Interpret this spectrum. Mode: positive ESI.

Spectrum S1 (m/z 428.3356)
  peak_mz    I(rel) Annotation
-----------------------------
  428.337        24 C24H46NO5+ precursor
  426.770         4
  412.348         4
  411.354         6
  410.324        20 C24H44NO4+ (H2O lost)
  407.167         4
  404.945         4
  388.425         4
  373.894         6
  370.224         4
  341.302         8 C21H41O3+ (C3H5NO2 lost)
  341.222         4
  340.294        29
  339.289       100 C21H39O3+ (C3H7NO2 lost)
  337.215         4
  321.195         4
  308.293         4 C20H38NO+
  285.894         5
  265.998         4
  265.264         5
  251.965         5
  241.979         5
  234.813         4
  221.921         4
  217.056         4
  180.957         5
  178.162         5
  172.081         7
  164.091         5 C6H14NO4+
  160.070         6
  157.120         5
  146.081         8 C6H12NO3+
  143.072         4
  141.960         4
  103.039         4 C4H7O3+
   95.085         4  C7H11+
Interpretation: Tentative composition C24H46NO5+. RT = 572 s

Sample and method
Source given for the study: mixed oral bacterial isolates
MS platform: maXis
Material: biofilm extract
Dataset: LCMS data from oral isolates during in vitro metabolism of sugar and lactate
Keywords: oral bacteria
